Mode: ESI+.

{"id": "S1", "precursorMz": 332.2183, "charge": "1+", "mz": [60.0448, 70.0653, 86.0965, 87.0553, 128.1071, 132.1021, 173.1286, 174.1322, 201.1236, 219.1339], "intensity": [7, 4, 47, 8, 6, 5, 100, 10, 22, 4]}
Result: Tentatively Ser-Ile-Leu, CCC(C)C(NC(=O)C(N)CO)C(=O)NC(CC(C)C)C(=O)O or a related isomer (C15H29N3O5, [M+H]+). Likely class: Carboxylic acids and derivatives. (p = 0.51). Eluted at 136 s.
Fragment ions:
- 60.0448 C2H6NO+
- 86.0965 C5H12N+
- 87.0553 C3H7N2O+
- 128.1071 C7H14NO+
- 132.1021 C6H14NO2+
- 173.1286 C8H17N2O2+
- 201.1236 C9H17N2O3+
Chance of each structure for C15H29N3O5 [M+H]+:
- Ser-Ile-Ile, CCC(C)C(NC(=O)C(NC(=O)C(N)CO)C(C)CC)C(=O)O: 16%
- Ser-Ile-Leu, CCC(C)C(NC(=O)C(N)CO)C(=O)NC(CC(C)C)C(=O)O: 10%
- Ser-Leu-Leu, CC(C)CC(NC(=O)C(CC(C)C)NC(=O)C(N)CO)C(=O)O: 4%
- Ser-Leu-Ile, CCC(C)C(NC(=O)C(CC(C)C)NC(=O)C(N)CO)C(=O)O: 4%
- none of these: 66%

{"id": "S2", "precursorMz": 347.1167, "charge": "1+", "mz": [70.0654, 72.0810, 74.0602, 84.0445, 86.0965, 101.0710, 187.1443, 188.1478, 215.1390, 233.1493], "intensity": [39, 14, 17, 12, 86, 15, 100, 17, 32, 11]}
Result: Fragments with one fitting formula: 101.0710 C4H9N2O+, 86.0965 C5H12N+, 84.0445 C4H6NO+, 74.0602 C3H8NO+, 72.0810 C4H10N+, 70.0654 C4H8N+. Possible markers: 86.0965 (leucine or isoleucine immonium), 70.0654 (proline immonium). Ranked ion formulas (unconfirmed): C16H19N4O3S+ 0.36. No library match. Eluted at 138 s.

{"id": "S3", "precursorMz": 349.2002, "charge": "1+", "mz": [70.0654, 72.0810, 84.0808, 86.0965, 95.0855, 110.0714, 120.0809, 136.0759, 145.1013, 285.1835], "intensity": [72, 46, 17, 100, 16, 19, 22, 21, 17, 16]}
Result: Losses from the precursor: CH2O2 + H2O to 285.1835. Fragments with one fitting formula: 145.1013 C11H13+, 120.0809 C8H10N+, 95.0855 C7H11+, 86.0965 C5H12N+, 84.0808 C5H10N+, 72.0810 C4H10N+, 70.0654 C4H8N+. Possible markers: 120.0809 (phenylalanine immonium), 86.0965 (leucine or isoleucine immonium), 84.0808 (lysine or pipecolate immonium). No formula scored well. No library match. Eluted at 140 s.

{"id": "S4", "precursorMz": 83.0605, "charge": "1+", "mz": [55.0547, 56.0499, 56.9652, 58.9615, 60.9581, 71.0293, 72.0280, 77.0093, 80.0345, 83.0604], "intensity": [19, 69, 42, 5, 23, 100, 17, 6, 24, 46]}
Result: The ion is C4H7N2+. A better scan would help confirm this. Much of the strong signal is not assigned to this ion. Eluted at 140 s.

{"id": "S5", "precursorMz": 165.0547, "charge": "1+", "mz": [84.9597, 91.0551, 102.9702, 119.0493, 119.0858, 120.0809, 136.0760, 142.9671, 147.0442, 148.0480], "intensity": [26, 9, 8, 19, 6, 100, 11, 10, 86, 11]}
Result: Losses from the precursor: H2O to 147.0442, CH2O2 to 119.0493. Fragments with one fitting formula: 91.0551 C7H7+. No formula scored well. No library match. Eluted at 142 s.

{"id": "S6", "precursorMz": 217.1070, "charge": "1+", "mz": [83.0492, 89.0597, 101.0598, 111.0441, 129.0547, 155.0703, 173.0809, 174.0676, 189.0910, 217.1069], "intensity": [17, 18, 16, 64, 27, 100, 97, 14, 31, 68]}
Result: [M+H]+ of C10H16O5; best candidate, uncertain: Lactone G (AA-DEG), O=C1CCCCC(=O)OCCOCCO1. (p = 0.60). Eluted at 143 s.
Fragment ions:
- 83.0492 C5H7O+
- 89.0597 C4H9O2+
- 101.0598 C5H9O2+
- 111.0441 C6H7O2+
- 129.0547 C6H9O3+ loss of C4H8O2
- 155.0703 C8H11O3+ loss of C2H6O2
- 173.0809 C8H13O4+ loss of C2H4O
- 217.1069 precursor
Chance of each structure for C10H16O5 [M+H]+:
- Lactone G (AA-DEG), O=C1CCCCC(=O)OCCOCCO1: 60%
- none of these: 40%

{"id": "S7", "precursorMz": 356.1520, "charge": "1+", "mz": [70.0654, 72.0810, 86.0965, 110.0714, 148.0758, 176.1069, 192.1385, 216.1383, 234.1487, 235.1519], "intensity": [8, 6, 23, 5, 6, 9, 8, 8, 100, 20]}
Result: Fragments with one fitting formula: 86.0965 C5H12N+, 72.0810 C4H10N+, 70.0654 C4H8N+. Possible markers: 86.0965 (leucine or isoleucine immonium). Ranked ion formulas (unconfirmed): C17H26NO5S+ 0.39. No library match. Eluted at 144 s.

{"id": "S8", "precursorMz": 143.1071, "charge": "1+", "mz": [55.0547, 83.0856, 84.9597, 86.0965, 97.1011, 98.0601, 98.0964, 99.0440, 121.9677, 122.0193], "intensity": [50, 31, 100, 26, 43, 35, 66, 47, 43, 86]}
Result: Losses from the precursor: CH2O2 to 97.1011, C2H4O2 to 83.0856. Fragments with one fitting formula: 98.0964 C6H12N+, 97.1011 C7H13+, 86.0965 C5H12N+, 83.0856 C6H11+, 55.0547 C4H7+. Possible markers: 86.0965 (leucine or isoleucine immonium). No formula scored well. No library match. Eluted at 145 s.

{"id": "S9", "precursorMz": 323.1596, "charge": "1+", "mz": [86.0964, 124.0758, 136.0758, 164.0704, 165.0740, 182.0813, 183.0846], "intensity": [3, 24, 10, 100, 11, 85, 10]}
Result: Tentative composition C16H23N2O5+. (p = 0.51). Eluted at 145 s.
Fragment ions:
- 124.0758 C7H10NO+
- 136.0758 C8H10NO+
- 164.0704 C9H10NO2+
- 182.0813 C9H12NO3+

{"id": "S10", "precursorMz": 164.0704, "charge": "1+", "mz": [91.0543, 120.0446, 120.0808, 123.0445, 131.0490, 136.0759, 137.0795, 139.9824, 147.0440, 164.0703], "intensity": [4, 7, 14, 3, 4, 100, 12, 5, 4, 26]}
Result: Tentatively Tyrosine, NC(Cc1ccc(O)cc1)C(=O)O or a related isomer (C9H11NO3, [M+H-H2O]+). (p = 0.57). Eluted at 146 s.
Fragment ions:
- 120.0446 C7H6NO+ loss of C2H4O
- 120.0808 C8H10N+ loss of CO2
- 136.0759 C8H10NO+ loss of CO
- 147.0440 C9H7O2+ loss of NH3
- 164.0703 precursor
Chance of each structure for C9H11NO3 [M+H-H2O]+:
- Tyrosine, NC(Cc1ccc(O)cc1)C(=O)O: 7%
- 3-Hydroxyphenylalanine, NC(Cc1cccc(O)c1)C(=O)O: 3%
- none of these: 90%

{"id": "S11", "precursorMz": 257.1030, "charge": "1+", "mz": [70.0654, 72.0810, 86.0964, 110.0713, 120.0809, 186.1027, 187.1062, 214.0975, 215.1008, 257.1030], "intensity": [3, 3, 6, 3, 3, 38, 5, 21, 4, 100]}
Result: [M+H]+ of C13H12N4O2, probably Lumiflavin, Cc1cc2nc3c(O)nc(=O)nc-3n(C)c2cc1C. (p = 0.79). Eluted at 147 s.
Fragment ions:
- 70.0654 C4H8N+
- 110.0713 C5H8N3+
- 120.0809 C8H10N+
- 186.1027 C11H12N3+ loss of C2HNO2
- 214.0975 C12H12N3O+ loss of HNCO
- 257.1030 precursor
Chance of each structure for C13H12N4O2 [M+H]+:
- Lumiflavin, Cc1cc2nc3c(O)nc(=O)nc-3n(C)c2cc1C: 79%
- none of these: 21%

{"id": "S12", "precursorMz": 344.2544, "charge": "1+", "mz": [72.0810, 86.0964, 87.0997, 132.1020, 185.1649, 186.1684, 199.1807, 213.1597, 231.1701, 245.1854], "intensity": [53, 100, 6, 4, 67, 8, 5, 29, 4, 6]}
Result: Tentatively Val-Leu-Ile, CCC(C)C(NC(=O)C(CC(C)C)NC(=O)C(N)C(C)C)C(=O)O or a related isomer (C17H33N3O4, [M+H]+). (p = 0.52). Eluted at 148 s.
Fragment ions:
- 72.0810 C4H10N+
- 86.0964 C5H12N+
- 132.1020 C6H14NO2+
- 185.1649 C10H21N2O+
- 199.1807 C11H23N2O+
- 213.1597 C11H21N2O2+
- 231.1701 C11H23N2O3+
- 245.1854 C12H25N2O3+ loss of C5H9NO
Chance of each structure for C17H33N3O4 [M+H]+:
- Val-Ile-Ile, CCC(C)C(NC(=O)C(NC(=O)C(N)C(C)C)C(C)CC)C(=O)O: 6%
- Val-Ile-Leu, CCC(C)C(NC(=O)C(N)C(C)C)C(=O)NC(CC(C)C)C(=O)O: 4%
- Val-Leu-Ile, CCC(C)C(NC(=O)C(CC(C)C)NC(=O)C(N)C(C)C)C(=O)O: 3%
- none of these: 87%

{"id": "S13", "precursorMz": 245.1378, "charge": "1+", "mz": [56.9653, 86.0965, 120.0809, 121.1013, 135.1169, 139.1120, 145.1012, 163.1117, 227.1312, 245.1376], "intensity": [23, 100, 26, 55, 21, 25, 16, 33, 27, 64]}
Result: Fragments with one fitting formula: 145.1012 C11H13+, 135.1169 C10H15+, 121.1013 C9H13+, 120.0809 C8H10N+, 86.0965 C5H12N+. Possible markers: 120.0809 (phenylalanine immonium), 86.0965 (leucine or isoleucine immonium). No formula scored well. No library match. Eluted at 148 s.

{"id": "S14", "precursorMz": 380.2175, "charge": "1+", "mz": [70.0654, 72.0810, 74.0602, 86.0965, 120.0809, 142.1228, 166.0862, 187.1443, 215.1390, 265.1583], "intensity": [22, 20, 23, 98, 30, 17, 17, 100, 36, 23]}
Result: Tentatively Thr-Ile-Phe, CCC(C)C(NC(=O)C(N)C(C)O)C(=O)NC(Cc1ccccc1)C(=O)O or a related isomer (C19H29N3O5, [M+H]+). (p = 0.52). Eluted at 149 s.
Fragment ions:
- 70.0654 C4H8N+
- 72.0810 C4H10N+
- 74.0602 C3H8NO+
- 86.0965 C5H12N+
- 120.0809 C8H10N+
- 142.1228 C8H16NO+
- 166.0862 C9H12NO2+
- 187.1443 C9H19N2O2+
- 215.1390 C10H19N2O3+
- 265.1583 C17H19N3+•
Chance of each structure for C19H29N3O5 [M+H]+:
- Ile-Thr-Phe, CCC(C)C(N)C(=O)NC(C(=O)NC(Cc1ccccc1)C(=O)O)C(C)O: 30%
- Leu-Thr-Phe, CC(C)CC(N)C(=O)NC(C(=O)NC(Cc1ccccc1)C(=O)O)C(C)O: 8%
- Thr-Ile-Phe, CCC(C)C(NC(=O)C(N)C(C)O)C(=O)NC(Cc1ccccc1)C(=O)O: 3%
- none of these: 59%

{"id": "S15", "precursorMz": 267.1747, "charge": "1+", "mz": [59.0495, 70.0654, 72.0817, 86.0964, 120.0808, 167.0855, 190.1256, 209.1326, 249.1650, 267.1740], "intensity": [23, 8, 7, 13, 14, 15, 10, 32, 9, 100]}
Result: Losses from the precursor: H2O to 249.1650. Fragments with one fitting formula: 86.0964 C5H12N+, 72.0817 C4H10N+, 59.0495 C3H7O+. Possible markers: 86.0964 (leucine or isoleucine immonium). Ranked ion formulas (unconfirmed): C11H27N2O3S+ 0.22. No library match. Eluted at 149 s.

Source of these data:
Sample origin: Mus musculus
Instrument: Q-Exactive
Study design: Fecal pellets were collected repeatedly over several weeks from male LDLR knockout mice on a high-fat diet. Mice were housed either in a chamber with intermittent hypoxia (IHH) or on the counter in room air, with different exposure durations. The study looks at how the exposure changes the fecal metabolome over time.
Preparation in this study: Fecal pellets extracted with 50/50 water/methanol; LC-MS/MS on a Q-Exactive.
Material: feces
Cage: 6
Treatment: intermittent hypoxia (IHH)
Genotype: LDLR knockout
Dose: 6 weeks
Medium: high-fat diet
Setting: In chamber
Extract: 50/50 water/methanol
Time: collection 13
Latitude and longitude as deposited: 32.84 N, 117.26 W
Study: Mouse Fecal Metabolites
Tags: Mouse, Fecal, Feces
MassIVE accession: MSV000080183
